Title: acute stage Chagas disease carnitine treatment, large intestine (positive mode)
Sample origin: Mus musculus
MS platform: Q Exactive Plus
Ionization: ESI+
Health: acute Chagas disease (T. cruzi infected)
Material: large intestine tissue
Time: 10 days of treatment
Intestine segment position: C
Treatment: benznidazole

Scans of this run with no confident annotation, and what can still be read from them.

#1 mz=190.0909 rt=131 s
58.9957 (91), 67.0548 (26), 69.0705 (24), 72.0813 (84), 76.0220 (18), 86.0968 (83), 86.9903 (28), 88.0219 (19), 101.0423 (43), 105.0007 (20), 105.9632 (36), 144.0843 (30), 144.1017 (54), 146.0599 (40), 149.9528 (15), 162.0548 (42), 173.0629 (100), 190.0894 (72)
Likely formula C8H15NO2S ([M+H]+, ion C8H16NO2S+). Likely class: Carboxylic acids and derivatives. (p = 0.85).
Assigned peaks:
  190.0894 C8H16NO2S+ (precursor)
  173.0629 C8H13O2S+ loss of NH3
  144.1017 C7H14NO2+ loss of CH2S
  144.0843 C7H14NS+ loss of CH2O2
  105.0007 C3H5O2S+ loss of C5H11N
  101.0423 C5H9S+ loss of C3H7NO2
  88.0219 C3H6NS+
  86.9903 C3H3OS+
  86.0968 C5H12N+
  76.0220 C2H6NS+
  72.0813 C4H10N+
  69.0705 C5H9+
  67.0548 C5H7+
  58.9957 C2H3S+

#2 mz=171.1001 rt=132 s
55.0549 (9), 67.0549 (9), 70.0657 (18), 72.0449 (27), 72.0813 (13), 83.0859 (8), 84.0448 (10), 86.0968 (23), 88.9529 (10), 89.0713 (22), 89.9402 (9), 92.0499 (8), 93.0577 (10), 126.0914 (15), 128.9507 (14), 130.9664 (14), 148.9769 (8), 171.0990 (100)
Small ions: 83.0859 C6H11+.

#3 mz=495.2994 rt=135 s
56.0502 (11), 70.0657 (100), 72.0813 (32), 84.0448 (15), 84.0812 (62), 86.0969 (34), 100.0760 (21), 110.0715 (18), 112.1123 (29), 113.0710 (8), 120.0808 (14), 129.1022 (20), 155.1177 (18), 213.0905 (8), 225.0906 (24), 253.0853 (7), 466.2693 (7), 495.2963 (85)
Likely formula C28H38N4O4 ([M+H]+, ion C28H39N4O4+). (p = 0.79).
Assigned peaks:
  495.2963 C28H39N4O4+ (precursor)
  466.2693 C27H36N3O4+ loss of CH3N
  155.1177 C8H15N2O+
  129.1022 C6H13N2O+
  120.0808 C8H10N+
  113.0710 C5H9N2O+
  112.1123 C7H14N+
  110.0715 C5H8N3+
  100.0760 C5H10NO+
  86.0969 C5H12N+
  84.0812 C5H10N+
  84.0448 C4H6NO+
  72.0813 C4H10N+
  70.0657 C4H8N+
  56.0502 C3H6N+
Structure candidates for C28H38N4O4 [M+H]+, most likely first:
  O=C1CC2NCCCNCCCCN(CCCN1)C(=O)CCc1ccc(O)c(c1)Oc1ccc2cc1 (in silico) 17%
  something else 83%

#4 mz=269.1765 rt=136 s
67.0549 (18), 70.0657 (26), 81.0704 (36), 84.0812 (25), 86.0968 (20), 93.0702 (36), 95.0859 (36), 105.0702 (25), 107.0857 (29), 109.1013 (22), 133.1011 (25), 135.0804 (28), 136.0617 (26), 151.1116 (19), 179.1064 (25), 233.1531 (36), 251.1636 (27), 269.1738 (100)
Small ions: 133.1011 C10H13+, 109.1013 C8H13+, 107.0857 C8H11+, 105.0702 C8H9+, 95.0859 C7H11+, 93.0702 C7H9+, 86.0968 C5H12N+, 84.0812 C5H10N+, 81.0704 C6H9+, 70.0657 C4H8N+, 67.0549 C5H7+. Commonly read as 86.0968 (leucine or isoleucine immonium), 84.0812 (lysine or pipecolate immonium), 70.0657 (proline immonium), though other structures fit. Ranked ion formulas (unconfirmed): C16H21N4+ (score 0.18, explains 69%).

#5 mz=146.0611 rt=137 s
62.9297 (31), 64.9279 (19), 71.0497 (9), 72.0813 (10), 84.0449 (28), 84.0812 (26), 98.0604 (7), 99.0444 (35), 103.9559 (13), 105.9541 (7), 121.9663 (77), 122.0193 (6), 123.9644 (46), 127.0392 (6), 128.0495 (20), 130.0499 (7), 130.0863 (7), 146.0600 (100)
Small ions: 128.0495 C9H6N+, 84.0812 C5H10N+, 72.0813 C4H10N+. Commonly read as 84.0812 (lysine or pipecolate immonium), though other structures fit.

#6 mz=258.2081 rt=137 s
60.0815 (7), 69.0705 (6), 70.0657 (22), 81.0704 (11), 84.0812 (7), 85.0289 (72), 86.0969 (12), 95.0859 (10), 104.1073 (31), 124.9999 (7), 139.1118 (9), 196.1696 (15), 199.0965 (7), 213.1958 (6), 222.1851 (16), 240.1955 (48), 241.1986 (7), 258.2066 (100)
Best ion formula, uncertain: C14H28NO3+. (p = 0.80).
Assigned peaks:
  258.2066 C14H28NO3+ (precursor)
  240.1955 C14H26NO2+ loss of H2O
  222.1851 C14H24NO+ loss of 2 H2O
  196.1696 C12H22NO+ loss of C2H6O2
  139.1118 C9H15O+
  104.1073 C5H14NO+
  95.0859 C7H11+
  86.0969 C5H12N+
  85.0289 C4H5O2+
  84.0812 C5H10N+
  81.0704 C6H9+
  70.0657 C4H8N+
  69.0705 C5H9+
  60.0815 C3H10N+

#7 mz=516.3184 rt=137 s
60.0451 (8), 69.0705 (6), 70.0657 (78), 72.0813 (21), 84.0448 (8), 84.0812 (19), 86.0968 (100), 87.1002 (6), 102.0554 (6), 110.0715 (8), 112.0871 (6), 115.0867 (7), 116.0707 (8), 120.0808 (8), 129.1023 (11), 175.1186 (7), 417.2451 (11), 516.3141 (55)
Small ions: 120.0808 C8H10N+, 116.0707 C5H10NO2+, 115.0867 C5H11N2O+, 112.0871 C5H10N3+, 110.0715 C5H8N3+, 102.0554 C4H8NO2+, 86.0968 C5H12N+, 84.0812 C5H10N+, 84.0448 C4H6NO+, 72.0813 C4H10N+, 70.0657 C4H8N+, 69.0705 C5H9+, 60.0451 C2H6NO+. Commonly read as 86.0968 (leucine or isoleucine immonium), 84.0812 (lysine or pipecolate immonium), 70.0657 (proline immonium), though other structures fit. Ranked ion formulas (unconfirmed): C27H42N5O5+ (score 0.08, explains 85%).

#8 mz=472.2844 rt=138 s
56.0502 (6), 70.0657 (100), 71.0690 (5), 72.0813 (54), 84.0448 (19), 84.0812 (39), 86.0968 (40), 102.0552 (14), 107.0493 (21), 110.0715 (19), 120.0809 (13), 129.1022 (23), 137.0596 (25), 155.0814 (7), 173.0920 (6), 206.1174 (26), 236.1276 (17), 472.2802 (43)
Ranked ion formulas (unconfirmed): C23H42N3O5S+ (score 0.82, explains 97%). If right, neutral C23H41N3O5S, [M+H]+. Under C23H42N3O5S+: fragment formulas: 236.1276 C13H18NO3+, 206.1174 C12H16NO2+, 173.0920 C7H13N2O3+, 155.0814 C7H11N2O2+, 137.0596 C8H9O2+, 129.1022 C6H13N2O+, 120.0809 C8H10N+, 110.0715 C5H8N3+, 107.0493 C7H7O+, 102.0552 C4H8NO2+, 86.0968 C5H12N+, 84.0812 C5H10N+, 84.0448 C4H6NO+, 72.0813 C4H10N+, 70.0657 C4H8N+, 56.0502 C3H6N+.

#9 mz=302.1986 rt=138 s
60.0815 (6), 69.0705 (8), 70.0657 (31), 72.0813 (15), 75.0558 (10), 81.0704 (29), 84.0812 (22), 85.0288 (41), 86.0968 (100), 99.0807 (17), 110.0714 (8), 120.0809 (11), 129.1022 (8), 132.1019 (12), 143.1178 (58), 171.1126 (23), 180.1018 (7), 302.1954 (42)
Small ions: 110.0714 C5H8N3+, 99.0807 C6H11O+, 86.0968 C5H12N+, 85.0288 C4H5O2+, 84.0812 C5H10N+, 81.0704 C6H9+, 75.0558 C2H7N2O+, 72.0813 C4H10N+, 70.0657 C4H8N+, 69.0705 C5H9+, 60.0815 C3H10N+. Commonly read as 86.0968 (leucine or isoleucine immonium), 85.0288 (the acylcarnitine marker), 84.0812 (lysine or pipecolate immonium), though other structures fit. Ranked ion formulas (unconfirmed): C14H29N3O2P+ (score 0.13, explains 97%).

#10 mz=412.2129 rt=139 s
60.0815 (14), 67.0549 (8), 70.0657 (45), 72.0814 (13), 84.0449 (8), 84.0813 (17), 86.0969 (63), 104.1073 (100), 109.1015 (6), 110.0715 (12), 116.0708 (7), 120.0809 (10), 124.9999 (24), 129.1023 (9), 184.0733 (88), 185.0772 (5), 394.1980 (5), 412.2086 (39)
Small ions: 120.0809 C8H10N+, 116.0708 C5H10NO2+, 110.0715 C5H8N3+, 109.1015 C8H13+, 104.1073 C5H14NO+, 86.0969 C5H12N+, 84.0813 C5H10N+, 84.0449 C4H6NO+, 72.0814 C4H10N+, 70.0657 C4H8N+, 67.0549 C5H7+, 60.0815 C3H10N+. Commonly read as 104.1073 (choline), 84.0813 (lysine or pipecolate immonium), 70.0657 (proline immonium), though other structures fit.

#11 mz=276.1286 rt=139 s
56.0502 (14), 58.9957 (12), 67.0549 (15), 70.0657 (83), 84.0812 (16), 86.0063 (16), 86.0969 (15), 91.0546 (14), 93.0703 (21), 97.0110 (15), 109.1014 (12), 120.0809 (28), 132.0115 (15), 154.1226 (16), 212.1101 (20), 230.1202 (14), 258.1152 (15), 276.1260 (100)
Small ions: 109.1014 C8H13+, 93.0703 C7H9+, 91.0546 C7H7+, 86.0969 C5H12N+, 84.0812 C5H10N+, 70.0657 C4H8N+, 67.0549 C5H7+, 56.0502 C3H6N+. Commonly read as 91.0546 (benzyl or tropylium), 86.0969 (leucine or isoleucine immonium), 84.0812 (lysine or pipecolate immonium), though other structures fit.

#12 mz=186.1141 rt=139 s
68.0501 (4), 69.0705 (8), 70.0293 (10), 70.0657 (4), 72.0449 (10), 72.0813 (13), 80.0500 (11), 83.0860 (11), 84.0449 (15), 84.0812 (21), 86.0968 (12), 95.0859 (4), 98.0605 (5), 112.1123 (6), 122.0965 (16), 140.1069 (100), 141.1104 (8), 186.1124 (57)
Small ions: 122.0965 C8H12N+, 112.1123 C7H14N+, 86.0968 C5H12N+, 84.0812 C5H10N+, 84.0449 C4H6NO+, 83.0860 C6H11+, 80.0500 C5H6N+, 72.0813 C4H10N+, 72.0449 C3H6NO+, 70.0293 C3H4NO+, 69.0705 C5H9+. Commonly read as 84.0812 (lysine or pipecolate immonium), though other structures fit.

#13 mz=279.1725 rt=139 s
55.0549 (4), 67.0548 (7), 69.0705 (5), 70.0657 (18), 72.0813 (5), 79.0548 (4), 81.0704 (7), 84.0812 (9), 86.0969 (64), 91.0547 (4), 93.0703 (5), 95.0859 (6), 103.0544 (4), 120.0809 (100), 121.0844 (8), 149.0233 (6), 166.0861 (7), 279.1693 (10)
Small ions: 95.0859 C7H11+, 93.0703 C7H9+, 86.0969 C5H12N+, 84.0812 C5H10N+, 81.0704 C6H9+, 70.0657 C4H8N+, 69.0705 C5H9+, 67.0548 C5H7+. Commonly read as 86.0969 (leucine or isoleucine immonium), 70.0657 (proline immonium), though other structures fit.

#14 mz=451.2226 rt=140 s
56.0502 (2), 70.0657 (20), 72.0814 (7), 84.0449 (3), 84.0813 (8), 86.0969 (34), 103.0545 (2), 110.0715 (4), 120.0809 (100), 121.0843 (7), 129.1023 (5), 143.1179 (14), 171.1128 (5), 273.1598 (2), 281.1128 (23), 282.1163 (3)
Best ion formula, uncertain: C18H35N4O7S+. Another ion of the same compound would help confirm this. (p = 0.68).
Assigned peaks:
  171.1128 C8H15N2O2+
  143.1179 C7H15N2O+
  129.1023 C6H13N2O+
  120.0809 C8H10N+
  110.0715 C5H8N3+
  86.0969 C5H12N+
  84.0813 C5H10N+
  72.0814 C4H10N+
  70.0657 C4H8N+

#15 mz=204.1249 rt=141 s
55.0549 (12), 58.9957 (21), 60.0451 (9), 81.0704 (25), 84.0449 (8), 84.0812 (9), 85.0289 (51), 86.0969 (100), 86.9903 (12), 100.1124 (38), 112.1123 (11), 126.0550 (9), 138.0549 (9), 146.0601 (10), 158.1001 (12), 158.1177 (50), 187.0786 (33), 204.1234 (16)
Small ions: 112.1123 C7H14N+, 100.1124 C6H14N+, 86.0969 C5H12N+, 85.0289 C4H5O2+, 84.0812 C5H10N+, 84.0449 C4H6NO+, 81.0704 C6H9+, 60.0451 C2H6NO+, 55.0549 C4H7+. Commonly read as 86.0969 (leucine or isoleucine immonium), though other structures fit.

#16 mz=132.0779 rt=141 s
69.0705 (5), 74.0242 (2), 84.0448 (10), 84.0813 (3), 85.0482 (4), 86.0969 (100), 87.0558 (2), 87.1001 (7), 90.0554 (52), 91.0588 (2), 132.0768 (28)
Small ions: 90.0554 C3H8NO2+, 84.0448 C4H6NO+, 69.0705 C5H9+.

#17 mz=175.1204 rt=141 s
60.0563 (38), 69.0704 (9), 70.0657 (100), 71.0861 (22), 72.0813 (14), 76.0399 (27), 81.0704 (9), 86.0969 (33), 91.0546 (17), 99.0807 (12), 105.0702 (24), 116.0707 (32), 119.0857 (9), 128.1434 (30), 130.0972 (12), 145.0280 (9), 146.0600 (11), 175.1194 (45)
Small ions: 130.0972 C5H12N3O+, 116.0707 C5H10NO2+, 99.0807 C6H11O+, 86.0969 C5H12N+, 81.0704 C6H9+, 76.0399 C2H6NO2+, 72.0813 C4H10N+, 71.0861 C5H11+, 70.0657 C4H8N+, 69.0704 C5H9+. Commonly read as 86.0969 (leucine or isoleucine immonium), 70.0657 (proline immonium), though other structures fit.

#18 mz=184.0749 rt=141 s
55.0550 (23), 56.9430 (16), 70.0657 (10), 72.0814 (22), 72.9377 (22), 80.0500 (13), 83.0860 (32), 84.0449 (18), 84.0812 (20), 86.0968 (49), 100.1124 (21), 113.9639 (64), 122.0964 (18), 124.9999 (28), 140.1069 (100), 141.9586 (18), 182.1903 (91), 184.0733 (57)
Mass differences fit H3PO4 to 86.0968. Small ions: 122.0964 C8H12N+, 100.1124 C6H14N+, 86.0968 C5H12N+, 84.0449 C4H6NO+, 80.0500 C5H6N+, 72.0814 C4H10N+, 70.0657 C4H8N+, 55.0550 C4H7+. Commonly read as 84.0449 (glutamate or glutamine fragment), though other structures fit.

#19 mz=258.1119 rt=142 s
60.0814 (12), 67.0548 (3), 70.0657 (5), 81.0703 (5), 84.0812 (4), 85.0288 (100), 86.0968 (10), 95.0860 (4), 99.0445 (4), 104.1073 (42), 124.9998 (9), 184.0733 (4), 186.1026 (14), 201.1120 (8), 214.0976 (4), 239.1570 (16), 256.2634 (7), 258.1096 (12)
Small ions: 104.1073 C5H14NO+, 86.0968 C5H12N+, 85.0288 C4H5O2+, 81.0703 C6H9+, 60.0814 C3H10N+. Commonly read as 104.1073 (choline), 85.0288 (the acylcarnitine marker), though other structures fit. Ranked ion formulas (unconfirmed): C15H16NO3+ (score 0.21, explains 67%).

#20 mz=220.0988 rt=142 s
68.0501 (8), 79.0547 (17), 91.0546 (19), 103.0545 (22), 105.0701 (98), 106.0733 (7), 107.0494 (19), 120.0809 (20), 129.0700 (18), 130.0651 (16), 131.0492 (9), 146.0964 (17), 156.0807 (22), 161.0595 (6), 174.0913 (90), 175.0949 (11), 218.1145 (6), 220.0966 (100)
Small ions: 156.0807 C11H10N+, 130.0651 C9H8N+, 129.0700 C10H9+, 120.0809 C8H10N+, 107.0494 C7H7O+, 105.0701 C8H9+, 103.0545 C8H7+, 91.0546 C7H7+, 79.0547 C6H7+, 68.0501 C4H6N+. Commonly read as 130.0651 (indole methylene), 120.0809 (phenylalanine immonium), 91.0546 (benzyl or tropylium), though other structures fit.

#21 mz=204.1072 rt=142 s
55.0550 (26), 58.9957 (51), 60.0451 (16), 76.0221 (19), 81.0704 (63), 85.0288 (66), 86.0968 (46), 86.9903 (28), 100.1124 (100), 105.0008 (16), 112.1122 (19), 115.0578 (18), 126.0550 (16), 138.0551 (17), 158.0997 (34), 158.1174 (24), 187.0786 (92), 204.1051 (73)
Best ion formula, uncertain: C9H18NO2S+. Likely class: Carboxylic acids and derivatives. (p = 0.85).
Assigned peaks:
  204.1051 C9H18NO2S+ (precursor)
  187.0786 C9H15O2S+ loss of NH3
  158.1174 C8H16NO2+ loss of CH2S
  158.0997 C8H16NS+ loss of CH2O2
  126.0550 C6H8NO2+ loss of C3H10S
  115.0578 C6H11S+ loss of C3H7NO2
  112.1122 C7H14N+ loss of C2H4O2S
  105.0008 C3H5O2S+ loss of C6H13N
  100.1124 C6H14N+
  86.9903 C3H3OS+
  86.0968 C5H12N+
  85.0288 C4H5O2+
  81.0704 C6H9+
  76.0221 C2H6NS+
  60.0451 C2H6NO+
  58.9957 C2H3S+
  55.0550 C4H7+

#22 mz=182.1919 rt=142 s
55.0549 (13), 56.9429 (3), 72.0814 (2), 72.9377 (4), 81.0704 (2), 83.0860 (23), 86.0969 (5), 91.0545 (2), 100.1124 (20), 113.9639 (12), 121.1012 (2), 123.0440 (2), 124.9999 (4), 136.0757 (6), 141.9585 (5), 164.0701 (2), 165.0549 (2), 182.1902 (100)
Best ion formula, uncertain: C12H24N+. (p = 0.90).
Assigned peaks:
  182.1902 C12H24N+ (precursor)
  100.1124 C6H14N+ loss of C6H10
  86.0969 C5H12N+ loss of C7H12
  83.0860 C6H11+ loss of C6H13N
  81.0704 C6H9+
  72.0814 C4H10N+
  55.0549 C4H7+

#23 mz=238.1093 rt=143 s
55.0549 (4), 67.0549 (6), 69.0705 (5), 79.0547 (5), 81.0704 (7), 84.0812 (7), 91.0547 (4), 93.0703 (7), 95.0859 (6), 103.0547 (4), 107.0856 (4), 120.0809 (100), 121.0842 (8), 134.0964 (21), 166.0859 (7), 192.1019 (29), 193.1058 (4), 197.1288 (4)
Small ions: 134.0964 C9H12N+, 120.0809 C8H10N+, 95.0859 C7H11+, 93.0703 C7H9+, 84.0812 C5H10N+, 81.0704 C6H9+, 69.0705 C5H9+, 67.0549 C5H7+. Commonly read as 120.0809 (phenylalanine immonium), though other structures fit.

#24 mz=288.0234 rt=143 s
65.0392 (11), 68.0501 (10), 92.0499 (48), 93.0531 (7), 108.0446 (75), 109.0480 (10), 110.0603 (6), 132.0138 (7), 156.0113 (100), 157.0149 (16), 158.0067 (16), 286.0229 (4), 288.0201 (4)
Small ions: 108.0446 C6H6NO+, 68.0501 C4H6N+, 65.0392 C5H5+.

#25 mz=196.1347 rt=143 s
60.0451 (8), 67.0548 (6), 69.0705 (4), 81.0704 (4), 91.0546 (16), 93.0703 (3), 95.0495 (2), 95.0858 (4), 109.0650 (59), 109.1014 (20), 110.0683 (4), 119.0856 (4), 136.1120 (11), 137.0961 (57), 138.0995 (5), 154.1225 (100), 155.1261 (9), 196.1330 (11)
Small ions: 136.1120 C9H14N+, 109.1014 C8H13+, 109.0650 C7H9O+, 91.0546 C7H7+, 67.0548 C5H7+, 60.0451 C2H6NO+. Commonly read as 91.0546 (benzyl or tropylium), though other structures fit.
